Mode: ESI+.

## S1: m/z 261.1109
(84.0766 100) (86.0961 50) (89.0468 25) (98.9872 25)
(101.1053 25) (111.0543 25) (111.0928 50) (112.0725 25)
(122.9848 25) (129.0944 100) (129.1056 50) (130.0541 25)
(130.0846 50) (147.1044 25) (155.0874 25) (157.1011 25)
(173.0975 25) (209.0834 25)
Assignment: Low-mass fragments fit 157.1011 C12H13+, 111.0928 C6H11N2+, 86.0961 C5H12N+. The spectrum may be mixed. Eluted at 7.1 min.

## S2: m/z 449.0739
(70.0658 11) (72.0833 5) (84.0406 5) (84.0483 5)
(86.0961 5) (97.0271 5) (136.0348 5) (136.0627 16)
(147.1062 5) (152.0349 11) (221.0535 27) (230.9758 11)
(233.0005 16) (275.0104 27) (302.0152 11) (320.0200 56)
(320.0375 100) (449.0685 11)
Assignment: Low-mass fragments fit 86.0961 C5H12N+, 70.0658 C4H8N+. Eluted at 7.8 min.

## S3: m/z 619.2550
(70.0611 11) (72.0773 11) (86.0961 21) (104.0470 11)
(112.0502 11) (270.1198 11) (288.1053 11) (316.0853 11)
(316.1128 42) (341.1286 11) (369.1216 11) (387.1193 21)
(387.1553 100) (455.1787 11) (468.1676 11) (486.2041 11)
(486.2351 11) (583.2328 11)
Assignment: Low-mass fragments fit 86.0961 C5H12N+. The spectrum may be mixed. Eluted at 7.5 min.

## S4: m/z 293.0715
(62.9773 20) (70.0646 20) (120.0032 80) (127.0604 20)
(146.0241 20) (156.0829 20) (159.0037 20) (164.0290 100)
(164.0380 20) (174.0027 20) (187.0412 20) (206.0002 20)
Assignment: Neutral losses: C5H7NO3 to 164.0290. Low-mass fragments fit 70.0646 C4H8N+. Eluted at 7.0 min.

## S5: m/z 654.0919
(70.0635 6) (86.0987 11) (97.0216 6) (136.0594 100)(C4H10NO4+)
(172.1081 6) (184.0725 6) (213.0174 11) (213.0338 6)
(227.0650 11) (240.1283 6) (307.0397 11) (325.0572 11)
(330.0444 6) (342.1676 6) (403.0478 11) (556.0915 11)
(556.1114 11) (654.0936 23)(C19H26N7O15P2+ precursor)
Assignment: Ion C19H26N7O15P2+, likely [M+H]+ of C19H25N7O15P2; structure open. This scan alone may not settle the call. (p = 0.74). Eluted at 7.7 min.

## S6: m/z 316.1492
(70.0647 100)(C4H8N+) (84.0844 50) (102.0557 50)(C4H8NO2+) (141.0912 100)(C8H13O2+)
(141.1063 50)
Assignment: Best ion formula, uncertain: C13H22N3O6+. (p = 0.52). Eluted at 7.2 min.
Possible structures for C13H21N3O6 [M+H]+ (probability): 30% Trofinetide, CC1(C(=O)NC(CCC(=O)O)C(=O)O)CCCN1C(=O)CN; 70% other

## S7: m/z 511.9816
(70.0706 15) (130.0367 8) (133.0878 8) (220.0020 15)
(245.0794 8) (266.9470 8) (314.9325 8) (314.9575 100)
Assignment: [M+H]+ of C14H14N3O12PS2; best candidate, uncertain: PPADS, Cc1nc(N=Nc2ccc(S(=O)(=O)O)cc2S(=O)(=O)O)c(COP(=O)(O)O)c(C=O)c1O. (p = 0.51) The spectrum may be mixed. Eluted at 7.8 min.
Possible structures for C14H14N3O12PS2 [M+H]+ (probability): 51% PPADS, Cc1nc(N=Nc2ccc(S(=O)(=O)O)cc2S(=O)(=O)O)c(COP(=O)(O)O)c(C=O)c1O; 49% other

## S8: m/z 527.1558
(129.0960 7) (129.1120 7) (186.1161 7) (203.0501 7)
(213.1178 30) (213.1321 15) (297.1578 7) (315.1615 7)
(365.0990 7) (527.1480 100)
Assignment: Neutral losses: C12H20O10 to 203.0501. Low-mass fragments fit 129.1120 C5H13N4+. Eluted at 7.0 min.

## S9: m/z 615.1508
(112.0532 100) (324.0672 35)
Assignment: [M+H]+ of C20H31N4O16P; best candidate, uncertain: CMP-N-acetyl-beta-neuraminate, CC(=O)NC1C(O)CC(OP(=O)(O)OCC2OC(n3ccc(N)nc3=O)C(O)C2O)(C(=O)O)OC1C(O)C(O)CO. (p = 0.60). Eluted at 7.5 min.
Possible structures for C20H31N4O16P [M+H]+ (probability): 60% CMP-N-acetyl-beta-neuraminate, CC(=O)NC1C(O)CC(OP(=O)(O)OCC2OC(n3ccc(N)nc3=O)C(O)C2O)(C(=O)O)OC1C(O)C(O)CO; 40% other

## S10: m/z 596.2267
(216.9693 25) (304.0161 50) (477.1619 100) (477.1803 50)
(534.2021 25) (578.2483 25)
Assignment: Formula candidates: C23H38N3O15+ 0.10. The spectrum may be mixed. Eluted at 7.1 min.

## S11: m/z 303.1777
(70.0600 33) (70.0670 33) (72.0821 33)(C4H10N+) (84.0445 100)(C4H6NO+)
(98.0903 33) (98.1001 100) (116.0600 33) (128.0826 33)(C5H10N3O+)
(130.0927 33) (140.0799 33) (158.0927 67)(C6H12N3O2+) (175.1187 100)(C6H15N4O2+)
(175.1280 33) (268.1397 67)(C11H18N5O3+)
Assignment: Best ion formula, uncertain: C11H23N6O4+. This spectrum alone may not be enough to confirm it. (p = 0.55). Eluted at 7.1 min.

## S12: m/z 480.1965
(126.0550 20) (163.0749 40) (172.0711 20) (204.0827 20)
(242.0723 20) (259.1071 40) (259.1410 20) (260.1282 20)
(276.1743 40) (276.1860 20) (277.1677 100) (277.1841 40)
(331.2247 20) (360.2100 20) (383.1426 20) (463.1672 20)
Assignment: Formula candidates: C22H30N3O9+ 0.47. The spectrum may be mixed. Eluted at 7.2 min.

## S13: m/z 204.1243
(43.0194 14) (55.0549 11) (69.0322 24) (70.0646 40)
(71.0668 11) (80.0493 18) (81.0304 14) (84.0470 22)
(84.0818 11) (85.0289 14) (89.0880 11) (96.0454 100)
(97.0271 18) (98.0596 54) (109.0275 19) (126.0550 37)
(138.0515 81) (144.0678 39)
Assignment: Low-mass fragments fit 85.0289 C4H5O2+, 84.0818 C5H10N+, 70.0646 C4H8N+, 55.0549 C4H7+. The spectrum may be mixed. Eluted at 7.4 min.

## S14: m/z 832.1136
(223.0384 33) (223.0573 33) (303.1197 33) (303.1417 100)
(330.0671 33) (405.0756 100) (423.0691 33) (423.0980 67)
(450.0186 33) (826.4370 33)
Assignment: Likely Acetyl-CoA, CC(=O)SCCNC(=O)CCNC(=O)C(O)C(C)(C)COP(=O)(O)OP(=O)(O)OCC1OC(n2cnc3c(N)ncnc32)C(O)C1OP(=O)(O)O (C23H38N7O17P3S, [M+Na]+). Class: Fatty Acyls. (p = 0.75) The spectrum may be mixed. Eluted at 7.3 min.
Possible structures for C23H38N7O17P3S [M+Na]+ (probability): 75% Acetyl-CoA, CC(=O)SCCNC(=O)CCNC(=O)C(O)C(C)(C)COP(=O)(O)OP(=O)(O)OCC1OC(n2cnc3c(N)ncnc32)C(O)C1OP(=O)(O)O; 25% other

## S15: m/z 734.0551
(70.0646 67)(C4H8N+) (136.0609 100) (348.0513 33) (348.0854 33)
(410.0116 33) (428.0144 33) (734.0549 100)(C19H27N7O18P3+ precursor)
Assignment: Ion C19H27N7O18P3+, likely [M+H]+ of C19H26N7O18P3; structure open. This scan alone may not settle the call. (p = 0.74) The spectrum may be mixed. Eluted at 7.8 min.
Possible structures for C19H26N7O18P3 [M+H]+ (probability): 12% Nc1ncnc2c1ncn2C1OC(COP(=O)(O)OP(=O)(O)OP(=O)(O)OCC2OC(n3ccc(=O)[nH]c3=O)C(O)C2O)C(O)C1O; 5% Nc1ncnc2c1ncn2C1OC(CO)C(OP(=O)(O)OP(=O)(O)OP(=O)(O)OCC2OC(n3ccc(=O)[nH]c3=O)C(O)C2O)C1O; 83% other

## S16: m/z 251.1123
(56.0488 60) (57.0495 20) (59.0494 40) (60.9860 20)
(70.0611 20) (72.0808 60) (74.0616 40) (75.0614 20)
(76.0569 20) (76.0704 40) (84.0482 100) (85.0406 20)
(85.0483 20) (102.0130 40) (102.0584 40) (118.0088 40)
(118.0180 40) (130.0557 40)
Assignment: Low-mass fragments fit 85.0406 C3H5N2O+, 72.0808 C4H10N+, 59.0494 C3H7O+, 56.0488 C3H6N+. The spectrum may be mixed. Eluted at 7.0 min.

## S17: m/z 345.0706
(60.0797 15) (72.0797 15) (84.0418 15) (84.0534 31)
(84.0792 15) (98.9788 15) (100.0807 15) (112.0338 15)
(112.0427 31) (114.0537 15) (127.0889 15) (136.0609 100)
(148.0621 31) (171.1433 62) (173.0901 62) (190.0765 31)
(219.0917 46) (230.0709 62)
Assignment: Low-mass fragments fit 72.0797 C4H10N+, 60.0797 C3H10N+. Eluted at 7.6 min.

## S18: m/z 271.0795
(57.0707 100)(C4H9+) (123.0549 100) (134.0571 100)
Assignment: Best ion formula, uncertain: C10H16NaO7+. This ion alone may not settle the call. (p = 0.57). Eluted at 6.9 min.

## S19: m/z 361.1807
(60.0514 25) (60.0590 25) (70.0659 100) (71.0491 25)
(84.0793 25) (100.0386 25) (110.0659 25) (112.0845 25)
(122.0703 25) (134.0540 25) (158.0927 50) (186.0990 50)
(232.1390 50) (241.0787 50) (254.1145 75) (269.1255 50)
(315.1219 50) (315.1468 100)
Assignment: Neutral losses: C5H7NO3 to 232.1390. Low-mass fragments fit 84.0793 C5H10N+, 70.0659 C4H8N+. The spectrum may be mixed. Eluted at 7.7 min.

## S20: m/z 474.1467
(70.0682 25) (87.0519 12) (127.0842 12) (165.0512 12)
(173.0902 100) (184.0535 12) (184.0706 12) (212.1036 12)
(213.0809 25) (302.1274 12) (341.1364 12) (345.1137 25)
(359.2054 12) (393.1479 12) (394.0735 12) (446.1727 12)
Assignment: Unknown. The spectrum may be mixed. Eluted at 7.9 min.

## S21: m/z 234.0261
(56.0499 8)(C3H6N+) (80.0492 6) (84.0431 8) (123.0549 100)
Assignment: Likely Phosphocreatine, CN(CC(=O)O)C(=N)NP(=O)(O)O (C4H10N3O5P, [M+Na]+). This ion alone may not settle the call. (p = 0.71). Eluted at 7.6 min.

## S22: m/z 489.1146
(184.0742 30) (226.0790 4) (264.0431 100) (280.1018 5)(C10H18NO8+)
(360.0683 38) (378.0624 17)(C12H18N3O7P2+) (489.1143 5)(C14H27N4O11P2+ precursor)
Assignment: Ion formula C14H27N4O11P2+; adduct and structure open. Class: Pyrimidine nucleotides. This scan alone may not settle the call. (p = 0.94). Eluted at 7.4 min.

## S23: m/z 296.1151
(46.0660 8)(C2H8N+) (56.0477 23) (56.0541 15) (61.0080 8)
(74.0193 8) (74.0556 15) (84.0393 15) (84.0470 8)
(86.0948 8) (102.0556 100)(C4H8NO2+) (184.0648 23)(C5H14NO4S+) (184.0819 23)(C5H14NO6+)
Assignment: Best ion formula, uncertain: C11H22NO6S+. (p = 0.51). Eluted at 7.5 min.

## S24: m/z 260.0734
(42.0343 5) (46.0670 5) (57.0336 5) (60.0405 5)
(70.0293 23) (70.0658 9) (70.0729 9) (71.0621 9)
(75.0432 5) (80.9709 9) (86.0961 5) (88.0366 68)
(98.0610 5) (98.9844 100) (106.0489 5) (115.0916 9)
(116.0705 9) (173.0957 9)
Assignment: Low-mass fragments fit 116.0705 C5H10NO2+, 70.0658 C4H8N+, 70.0293 C3H4NO+. Eluted at 7.0 min.

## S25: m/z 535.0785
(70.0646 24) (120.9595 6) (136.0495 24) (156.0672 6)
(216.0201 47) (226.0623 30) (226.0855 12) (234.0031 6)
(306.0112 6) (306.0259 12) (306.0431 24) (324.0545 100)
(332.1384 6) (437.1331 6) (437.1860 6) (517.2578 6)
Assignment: Low-mass fragments fit 70.0646 C4H8N+. Eluted at 7.7 min.

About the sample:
Sample origin: Homo sapiens
MS platform: ABI Sciex 6600 TripleTOF
Strain: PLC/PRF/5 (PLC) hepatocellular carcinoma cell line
Material: Cultured cells
Genotype: wild type
Run details: chromatography: HILIC; ACQUITY UPLC BEH Amide (100 x 2.1mm,1.7um)
Title: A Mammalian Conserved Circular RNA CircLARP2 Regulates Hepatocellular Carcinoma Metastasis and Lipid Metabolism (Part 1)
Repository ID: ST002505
